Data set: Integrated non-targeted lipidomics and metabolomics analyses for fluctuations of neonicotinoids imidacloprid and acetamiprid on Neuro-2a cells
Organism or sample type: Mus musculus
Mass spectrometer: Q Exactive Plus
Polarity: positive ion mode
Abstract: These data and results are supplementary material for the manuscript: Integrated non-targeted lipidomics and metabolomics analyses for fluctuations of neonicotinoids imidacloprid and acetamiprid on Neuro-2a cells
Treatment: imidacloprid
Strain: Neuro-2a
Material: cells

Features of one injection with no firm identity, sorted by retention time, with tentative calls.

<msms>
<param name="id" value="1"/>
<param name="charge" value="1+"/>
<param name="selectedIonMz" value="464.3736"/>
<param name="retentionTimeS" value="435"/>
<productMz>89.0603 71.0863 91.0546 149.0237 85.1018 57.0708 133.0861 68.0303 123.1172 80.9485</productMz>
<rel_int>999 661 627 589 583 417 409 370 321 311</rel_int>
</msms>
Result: Ion formula probably C28H50NO4+. Estimated probability 0.70.

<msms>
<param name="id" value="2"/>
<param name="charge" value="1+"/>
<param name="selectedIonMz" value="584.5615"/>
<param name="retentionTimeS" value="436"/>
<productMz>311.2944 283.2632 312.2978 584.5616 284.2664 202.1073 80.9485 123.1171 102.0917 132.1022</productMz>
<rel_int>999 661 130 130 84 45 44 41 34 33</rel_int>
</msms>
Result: Tentatively 2-hexadecanoyloxypropyl heptadecanoate, CCCCCCCCCCCCCCCCC(=O)OCC(C)OC(=O)CCCCCCCCCCCCCCC or a related isomer (C36H70O4, [M+NH4]+). Estimated probability 0.51.

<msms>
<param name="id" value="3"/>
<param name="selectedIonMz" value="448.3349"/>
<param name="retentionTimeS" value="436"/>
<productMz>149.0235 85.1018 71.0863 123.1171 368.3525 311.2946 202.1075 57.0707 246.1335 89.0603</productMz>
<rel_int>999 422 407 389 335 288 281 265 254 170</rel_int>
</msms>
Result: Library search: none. Formula: undetermined. Fragments with one fitting formula: 85.1018 C6H13+, 71.0863 C5H11+, 57.0707 C4H9+.

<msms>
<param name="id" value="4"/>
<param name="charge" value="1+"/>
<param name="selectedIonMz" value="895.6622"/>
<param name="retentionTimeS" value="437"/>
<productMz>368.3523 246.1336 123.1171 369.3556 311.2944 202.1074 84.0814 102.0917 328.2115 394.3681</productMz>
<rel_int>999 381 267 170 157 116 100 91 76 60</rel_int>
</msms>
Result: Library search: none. Formula: undetermined. Fragments with one fitting formula: 102.0917 C5H12NO+, 84.0814 C5H10N+.

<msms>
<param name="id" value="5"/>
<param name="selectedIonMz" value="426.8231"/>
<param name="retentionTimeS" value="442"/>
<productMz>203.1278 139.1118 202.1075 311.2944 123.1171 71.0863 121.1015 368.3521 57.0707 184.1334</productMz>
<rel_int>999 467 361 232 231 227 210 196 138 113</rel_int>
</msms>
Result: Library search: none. Formula: undetermined. Fragments with one fitting formula: 121.1015 C9H13+, 71.0863 C5H11+, 57.0707 C4H9+.

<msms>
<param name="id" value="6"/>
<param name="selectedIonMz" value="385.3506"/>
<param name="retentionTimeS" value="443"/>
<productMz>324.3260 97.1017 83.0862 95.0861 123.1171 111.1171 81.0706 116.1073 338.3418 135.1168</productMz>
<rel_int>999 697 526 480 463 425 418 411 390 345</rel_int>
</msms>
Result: Composition C23H46NO3+; not identified further. What was isolated is the M+1 isotope of that ion. Estimated probability 0.96.

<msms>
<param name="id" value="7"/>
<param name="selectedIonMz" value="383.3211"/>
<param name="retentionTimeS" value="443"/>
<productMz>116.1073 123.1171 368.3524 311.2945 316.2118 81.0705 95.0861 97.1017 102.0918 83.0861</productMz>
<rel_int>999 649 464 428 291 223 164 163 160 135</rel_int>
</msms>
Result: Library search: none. Formula: undetermined. Fragments with one fitting formula: 116.1073 C6H14NO+, 95.0861 C7H11+, 81.0705 C6H9+.

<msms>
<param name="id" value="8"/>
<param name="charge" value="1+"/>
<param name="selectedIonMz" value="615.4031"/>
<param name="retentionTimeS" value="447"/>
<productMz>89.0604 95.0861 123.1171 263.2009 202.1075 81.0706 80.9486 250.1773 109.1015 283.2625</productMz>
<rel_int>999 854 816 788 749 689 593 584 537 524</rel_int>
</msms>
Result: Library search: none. Formula candidates: C32H59N2O7S+ 0.16. Fragments with one fitting formula: 95.0861 C7H11+, 89.0604 C4H9O2+, 81.0706 C6H9+.

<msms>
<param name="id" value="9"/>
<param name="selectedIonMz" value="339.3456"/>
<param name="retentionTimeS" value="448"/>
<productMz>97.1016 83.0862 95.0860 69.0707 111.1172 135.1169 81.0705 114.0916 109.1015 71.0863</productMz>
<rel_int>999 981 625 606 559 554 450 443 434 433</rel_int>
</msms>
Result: A weak lead: FA 22:1 amide, C22H43NO, [M+H]+. What was isolated is the M+1 isotope of that ion. Estimated probability 0.78.

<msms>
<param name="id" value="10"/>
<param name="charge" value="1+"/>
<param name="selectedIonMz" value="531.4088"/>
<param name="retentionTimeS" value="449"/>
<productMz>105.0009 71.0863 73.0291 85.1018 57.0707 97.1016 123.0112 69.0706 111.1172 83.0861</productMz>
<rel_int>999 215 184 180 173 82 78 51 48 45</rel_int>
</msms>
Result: Likely CCCCCCCCCCCCOC(=O)CCSCCC(=O)OCCCCCCC(O)CCCCC or a close isomer (C30H58O5S, [M+H]+). Class: Carboxylic acids and derivatives. Estimated probability 0.85.
Chance of each structure for C30H58O5S [M+H]+: Didodecyl 3,3'-sulphinylbispropionate, CCCCCCCCCCCCOC(=O)CC[S+]([O-])CCC(=O)OCCCCCCCCCCCC 30%; CCCCCCCCCCCCOC(=O)CCSCCC(=O)OCCCCCCC(O)CCCCC 5%; CCCCCCCCCCCCOC(=O)CCSCC(O)C(=O)OCCCCCCCCCCCC 4%; CC(C)CCCCCCCCCOC(=O)CC[S+]([O-])CCC(=O)OCCCCCCCCCC(C)C (in silico) 3%; CCCCCCCCCCCCOC(=O)CCSCCC(=O)OCCCCCCCCCCCCO (in silico) 3%; other 55%

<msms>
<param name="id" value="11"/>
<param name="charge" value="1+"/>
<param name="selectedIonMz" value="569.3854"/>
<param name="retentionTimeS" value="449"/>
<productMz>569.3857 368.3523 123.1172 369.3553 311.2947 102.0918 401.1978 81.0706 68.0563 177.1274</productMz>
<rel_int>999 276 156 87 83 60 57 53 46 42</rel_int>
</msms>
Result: Composition C30H58NaO6S+; not identified further. Another ion of the same compound would help confirm this.

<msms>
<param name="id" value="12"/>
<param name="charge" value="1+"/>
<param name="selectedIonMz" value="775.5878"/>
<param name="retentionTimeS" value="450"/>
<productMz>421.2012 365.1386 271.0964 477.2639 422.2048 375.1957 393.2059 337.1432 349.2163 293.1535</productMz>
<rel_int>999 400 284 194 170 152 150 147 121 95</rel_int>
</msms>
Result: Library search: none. Formula: undetermined.

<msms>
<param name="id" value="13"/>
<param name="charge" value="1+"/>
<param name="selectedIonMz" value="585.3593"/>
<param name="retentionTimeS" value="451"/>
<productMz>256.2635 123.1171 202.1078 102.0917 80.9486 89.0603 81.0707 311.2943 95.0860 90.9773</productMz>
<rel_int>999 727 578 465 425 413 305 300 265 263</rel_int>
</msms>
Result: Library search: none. Formula candidates: C26H53N2O12+ 0.11. Fragments with one fitting formula: 102.0917 C5H12NO+, 89.0603 C4H9O2+, 81.0707 C6H9+.

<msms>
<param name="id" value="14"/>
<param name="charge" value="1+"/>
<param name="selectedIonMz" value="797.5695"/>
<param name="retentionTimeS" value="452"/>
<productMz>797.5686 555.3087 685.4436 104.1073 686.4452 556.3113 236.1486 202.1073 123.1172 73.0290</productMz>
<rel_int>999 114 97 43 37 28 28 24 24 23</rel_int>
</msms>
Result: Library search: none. Formula: undetermined. Fragments with one fitting formula: 104.1073 C5H14NO+, 73.0290 C3H5O2+.

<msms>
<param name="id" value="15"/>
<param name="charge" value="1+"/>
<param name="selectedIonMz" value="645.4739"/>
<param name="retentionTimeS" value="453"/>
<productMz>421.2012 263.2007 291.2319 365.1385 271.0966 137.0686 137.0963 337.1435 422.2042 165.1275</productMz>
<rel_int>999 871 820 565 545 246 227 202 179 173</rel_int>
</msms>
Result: C39H65O7+; most likely C39H64O7 as [M+H]+. No structure assigned. Estimated probability 0.88.

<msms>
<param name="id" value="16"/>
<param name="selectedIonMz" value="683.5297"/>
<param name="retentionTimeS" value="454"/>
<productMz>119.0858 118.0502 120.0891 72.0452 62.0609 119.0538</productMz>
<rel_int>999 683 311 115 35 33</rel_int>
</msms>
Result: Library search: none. Formula: undetermined. Fragments with one fitting formula: 119.0858 C9H11+, 118.0502 C4H8NO3+, 72.0452 C3H6NO+.

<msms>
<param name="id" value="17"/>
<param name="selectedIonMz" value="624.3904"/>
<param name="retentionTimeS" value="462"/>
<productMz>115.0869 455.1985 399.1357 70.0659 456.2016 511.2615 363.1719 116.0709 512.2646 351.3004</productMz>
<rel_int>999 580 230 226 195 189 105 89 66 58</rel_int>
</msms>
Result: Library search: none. Formula: undetermined. Fragments with one fitting formula: 116.0709 C5H10NO2+, 115.0869 C5H11N2O+, 70.0659 C4H8N+.

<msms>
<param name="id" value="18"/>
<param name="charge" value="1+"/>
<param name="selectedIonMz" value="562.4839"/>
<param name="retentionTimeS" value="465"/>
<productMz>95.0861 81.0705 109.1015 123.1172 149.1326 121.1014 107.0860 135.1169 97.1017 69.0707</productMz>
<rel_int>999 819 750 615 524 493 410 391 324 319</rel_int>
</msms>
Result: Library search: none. Formula: undetermined. Fragments with one fitting formula: 109.1015 C8H13+, 95.0861 C7H11+, 81.0705 C6H9+.

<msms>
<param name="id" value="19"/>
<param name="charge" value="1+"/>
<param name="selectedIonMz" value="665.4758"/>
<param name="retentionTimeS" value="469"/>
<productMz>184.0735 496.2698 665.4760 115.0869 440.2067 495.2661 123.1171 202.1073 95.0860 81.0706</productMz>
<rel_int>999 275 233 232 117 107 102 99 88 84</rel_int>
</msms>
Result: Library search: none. Formula: undetermined. Fragments with one fitting formula: 115.0869 C5H11N2O+, 95.0860 C7H11+, 81.0706 C6H9+.

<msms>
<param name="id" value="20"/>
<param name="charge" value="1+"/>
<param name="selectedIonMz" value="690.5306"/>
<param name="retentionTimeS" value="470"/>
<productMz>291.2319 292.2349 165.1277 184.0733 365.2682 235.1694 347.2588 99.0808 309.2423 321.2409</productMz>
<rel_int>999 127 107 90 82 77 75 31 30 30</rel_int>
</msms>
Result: Tentatively CCCCCc1cc(C)c(CCCCCCCCC(=O)OCC(CO)OC(=O)CCCCCCCCCCc2oc(CCC)cc2C)o1 or a related isomer (C41H68O7, [M+NH4]+). Estimated probability 0.52.
Chance of each structure for C41H68O7 [M+NH4]+: CCCCCc1cc(C)c(CCCCCCCCC(=O)OCC(CO)OC(=O)CCCCCCCCc2oc(CCCCC)cc2C)o1 27%; CCCCCc1cc(C)c(CCCCCCCCC(=O)OCC(CO)OC(=O)CCCCCCCCCCc2oc(CCC)cc2C)o1 20%; CCCCCc1cc(C)c(CCCCCCCCC(=O)OC(CO)COC(=O)CCCCCCCCCCc2oc(CCC)cc2C)o1 8%; other 45%

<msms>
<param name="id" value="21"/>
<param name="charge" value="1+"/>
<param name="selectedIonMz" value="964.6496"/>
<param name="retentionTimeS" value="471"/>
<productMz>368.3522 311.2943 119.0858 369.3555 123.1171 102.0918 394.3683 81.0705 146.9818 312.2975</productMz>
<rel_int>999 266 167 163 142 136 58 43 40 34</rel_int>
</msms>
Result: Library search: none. Formula: undetermined. Fragments with one fitting formula: 119.0858 C9H11+, 102.0918 C5H12NO+.

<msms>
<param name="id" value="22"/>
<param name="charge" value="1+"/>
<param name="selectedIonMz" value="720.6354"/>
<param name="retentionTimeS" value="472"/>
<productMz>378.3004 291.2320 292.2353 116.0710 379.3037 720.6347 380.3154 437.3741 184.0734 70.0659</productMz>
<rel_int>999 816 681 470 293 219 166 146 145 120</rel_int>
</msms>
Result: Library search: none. Formula: undetermined. Fragments with one fitting formula: 116.0710 C5H10NO2+, 70.0659 C4H8N+.

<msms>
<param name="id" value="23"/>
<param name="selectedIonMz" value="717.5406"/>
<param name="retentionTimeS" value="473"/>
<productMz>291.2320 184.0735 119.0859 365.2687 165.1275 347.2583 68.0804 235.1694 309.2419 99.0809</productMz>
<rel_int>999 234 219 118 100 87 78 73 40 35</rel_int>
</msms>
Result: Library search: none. Formula candidates: C42H73N2O7+ 0.34. Fragments with one fitting formula: 119.0859 C9H11+.

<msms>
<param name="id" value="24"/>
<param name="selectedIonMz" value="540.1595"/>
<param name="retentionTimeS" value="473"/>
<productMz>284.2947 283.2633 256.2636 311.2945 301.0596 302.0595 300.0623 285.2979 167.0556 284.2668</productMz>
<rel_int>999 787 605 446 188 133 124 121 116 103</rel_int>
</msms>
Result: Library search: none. Formula: undetermined.

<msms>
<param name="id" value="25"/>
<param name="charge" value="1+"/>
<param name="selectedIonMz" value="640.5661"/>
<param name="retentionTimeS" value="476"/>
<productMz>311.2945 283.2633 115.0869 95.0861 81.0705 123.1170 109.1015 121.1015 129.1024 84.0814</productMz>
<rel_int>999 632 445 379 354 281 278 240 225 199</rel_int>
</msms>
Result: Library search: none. Formula: undetermined. Fragments with one fitting formula: 115.0869 C5H11N2O+, 95.0861 C7H11+, 81.0705 C6H9+.

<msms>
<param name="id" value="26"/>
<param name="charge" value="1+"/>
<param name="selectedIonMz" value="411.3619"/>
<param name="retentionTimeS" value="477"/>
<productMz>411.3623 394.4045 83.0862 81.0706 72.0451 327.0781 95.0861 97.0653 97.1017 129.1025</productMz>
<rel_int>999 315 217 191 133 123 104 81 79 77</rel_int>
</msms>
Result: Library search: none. Formula: undetermined. Fragments with one fitting formula: 83.0862 C6H11+, 81.0706 C6H9+, 72.0451 C3H6NO+.

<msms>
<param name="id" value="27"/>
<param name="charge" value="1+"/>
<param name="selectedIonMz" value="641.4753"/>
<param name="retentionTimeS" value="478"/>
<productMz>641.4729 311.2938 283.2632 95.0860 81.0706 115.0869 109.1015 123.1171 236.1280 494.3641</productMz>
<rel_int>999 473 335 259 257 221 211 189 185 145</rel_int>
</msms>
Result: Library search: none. Formula: undetermined. Fragments with one fitting formula: 115.0869 C5H11N2O+, 95.0860 C7H11+, 81.0706 C6H9+.

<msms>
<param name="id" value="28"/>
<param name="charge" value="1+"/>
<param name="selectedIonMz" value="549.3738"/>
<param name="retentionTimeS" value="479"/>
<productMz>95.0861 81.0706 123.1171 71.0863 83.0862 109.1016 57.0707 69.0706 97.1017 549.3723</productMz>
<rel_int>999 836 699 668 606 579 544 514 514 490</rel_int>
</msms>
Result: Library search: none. Formula candidates: C27H53N2O9+ 0.49. Fragments with one fitting formula: 95.0861 C7H11+, 81.0706 C6H9+, 71.0863 C5H11+.

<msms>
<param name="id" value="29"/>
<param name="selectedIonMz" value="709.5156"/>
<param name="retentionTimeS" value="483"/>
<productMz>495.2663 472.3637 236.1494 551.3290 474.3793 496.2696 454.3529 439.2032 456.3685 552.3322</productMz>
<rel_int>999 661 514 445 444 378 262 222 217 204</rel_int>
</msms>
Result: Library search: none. Formula: undetermined.

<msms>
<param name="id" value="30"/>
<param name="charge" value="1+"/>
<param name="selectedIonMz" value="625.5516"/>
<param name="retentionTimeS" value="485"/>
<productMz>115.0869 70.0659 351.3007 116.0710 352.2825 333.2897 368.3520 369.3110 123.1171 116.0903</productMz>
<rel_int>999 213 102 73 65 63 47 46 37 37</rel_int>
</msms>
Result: Tentatively CCCCCCCCCCCCCCCC(=O)OC(CCCCCCCCCCCCC)CC(=O)NC(CCCN)C(=O)O or a related isomer (C37H72N2O5, [M+H]+). Estimated probability 0.52.
Chance of each structure for C37H72N2O5 [M+H]+: CCCCCCCCCCCCCCCC(=O)OC(CCCCCCCCCCCCC)CC(=O)NC(CCCN)C(=O)O 42%; CCCCCCCCCCCCCCCC(=O)OC(CCCCCCCC)CCCCCCC(=O)NC(CCCN)C(=O)O 4%; other 54%

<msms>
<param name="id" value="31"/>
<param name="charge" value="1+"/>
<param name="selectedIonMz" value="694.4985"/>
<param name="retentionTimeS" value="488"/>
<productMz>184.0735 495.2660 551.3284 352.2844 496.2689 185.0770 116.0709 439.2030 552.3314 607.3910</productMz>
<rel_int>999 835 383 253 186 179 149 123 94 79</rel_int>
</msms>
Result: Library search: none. Formula: undetermined. Fragments with one fitting formula: 116.0709 C5H10NO2+.

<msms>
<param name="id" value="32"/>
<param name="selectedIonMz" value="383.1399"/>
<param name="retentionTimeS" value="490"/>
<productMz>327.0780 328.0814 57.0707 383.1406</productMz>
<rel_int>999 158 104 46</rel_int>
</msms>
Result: Tentatively (2-tert-butylphenyl) diphenyl phosphate, CC(C)(C)c1ccccc1OP(=O)(Oc1ccccc1)Oc1ccccc1 or a related isomer (C22H23O4P, [M+H]+). Estimated probability 0.51.
Chance of each structure for C22H23O4P [M+H]+: (2-tert-butylphenyl) diphenyl phosphate, CC(C)(C)c1ccccc1OP(=O)(Oc1ccccc1)Oc1ccccc1 31%; (4-tert-butylphenyl) diphenyl phosphate, CC(C)(C)c1ccc(OP(=O)(Oc2ccccc2)Oc2ccccc2)cc1 22%; other 47%

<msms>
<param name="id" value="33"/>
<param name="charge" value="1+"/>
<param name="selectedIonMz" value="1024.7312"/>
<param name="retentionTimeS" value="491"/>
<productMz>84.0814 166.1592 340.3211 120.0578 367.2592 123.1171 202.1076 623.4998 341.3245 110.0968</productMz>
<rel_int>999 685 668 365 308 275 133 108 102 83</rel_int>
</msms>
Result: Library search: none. Formula: undetermined. Fragments with one fitting formula: 166.1592 C11H20N+, 110.0968 C7H12N+, 84.0814 C5H10N+.

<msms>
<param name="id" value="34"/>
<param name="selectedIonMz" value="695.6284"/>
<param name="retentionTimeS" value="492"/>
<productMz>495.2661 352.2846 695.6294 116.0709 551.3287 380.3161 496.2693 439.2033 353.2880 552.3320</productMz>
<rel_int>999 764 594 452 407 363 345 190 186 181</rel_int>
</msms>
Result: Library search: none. Formula: undetermined. Fragments with one fitting formula: 116.0709 C5H10NO2+.
